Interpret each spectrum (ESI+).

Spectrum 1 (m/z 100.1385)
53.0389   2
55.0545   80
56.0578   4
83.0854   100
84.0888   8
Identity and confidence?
No confident formula. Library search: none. Retention time: 603 s.

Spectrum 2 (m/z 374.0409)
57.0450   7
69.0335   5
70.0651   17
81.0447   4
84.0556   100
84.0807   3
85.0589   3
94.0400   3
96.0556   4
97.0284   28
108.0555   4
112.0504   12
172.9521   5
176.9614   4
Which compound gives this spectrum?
Fragments with one fitting formula: 112.0504 C4H6N3O+, 97.0284 C5H5O2+, 84.0556 C3H6N3+, 70.0651 C4H8N+, 57.0450 C2H5N2+. Commonly read as 70.0651 (proline immonium), though other structures fit. No confident formula. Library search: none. Retention time: 600 s.

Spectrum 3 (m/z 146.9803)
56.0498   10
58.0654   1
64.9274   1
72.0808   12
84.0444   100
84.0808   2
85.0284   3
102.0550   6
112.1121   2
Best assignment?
No confident formula. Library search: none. Retention time: 602 s.

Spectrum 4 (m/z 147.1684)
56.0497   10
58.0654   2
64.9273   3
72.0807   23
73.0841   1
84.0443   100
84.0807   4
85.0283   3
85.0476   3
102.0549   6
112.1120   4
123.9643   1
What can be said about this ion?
Composition C7H20N3+; not identified further. What was isolated is the M+1 isotope of that ion. Retention time: 604 s.

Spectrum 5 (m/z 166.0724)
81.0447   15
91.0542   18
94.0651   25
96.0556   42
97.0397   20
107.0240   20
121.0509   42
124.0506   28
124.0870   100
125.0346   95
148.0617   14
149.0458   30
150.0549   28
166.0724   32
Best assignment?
Likely formula C6H7N5O ([M+H]+, ion C6H8N5O+). Retention time: 603 s.

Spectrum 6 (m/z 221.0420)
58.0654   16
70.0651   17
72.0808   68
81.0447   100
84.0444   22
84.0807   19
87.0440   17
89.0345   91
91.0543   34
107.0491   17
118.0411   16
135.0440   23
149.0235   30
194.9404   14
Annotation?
Fragments with one fitting formula: 107.0491 C7H7O+, 91.0543 C7H7+, 87.0440 C4H7O2+, 84.0444 C4H6NO+, 81.0447 C4H5N2+, 72.0808 C4H10N+, 70.0651 C4H8N+, 58.0654 C3H8N+. Commonly read as 91.0543 (benzyl or tropylium), 84.0444 (glutamate or glutamine fragment), 70.0651 (proline immonium), though other structures fit. No confident formula. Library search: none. Retention time: 604 s.

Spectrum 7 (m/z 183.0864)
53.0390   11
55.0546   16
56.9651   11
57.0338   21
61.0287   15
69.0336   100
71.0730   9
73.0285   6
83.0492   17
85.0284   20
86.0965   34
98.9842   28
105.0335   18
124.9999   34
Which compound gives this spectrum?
Fragments with one fitting formula: 61.0287 C2H5O2+. No confident formula. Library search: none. Retention time: 603 s.

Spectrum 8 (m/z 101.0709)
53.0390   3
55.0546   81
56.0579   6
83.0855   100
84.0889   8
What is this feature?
Likely formula C4H8N2O ([M+H]+, ion C4H9N2O+). Much of the strong signal is not assigned to this ion. Retention time: 602 s.

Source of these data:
Species: Escherichia coli
Instrument: Exactive (Thermo Scientific)
Study design: Untargeted LC-MS metabolomics of Escherichia coli treated with eight antibacterial compounds, with blinded analysis to infer modes of action. An untreated control was followed over 4 h to show metabolome drift over time.
Preparation in this study: Extraction with chloroform:methanol:water (1:3:1) for HILIC (ZIC-pHILIC) or 2:1 chloroform:methanol for lipids (C30 reverse phase); UltiMate 3000 RSLC coupled to Exactive Orbitrap.
Dataset: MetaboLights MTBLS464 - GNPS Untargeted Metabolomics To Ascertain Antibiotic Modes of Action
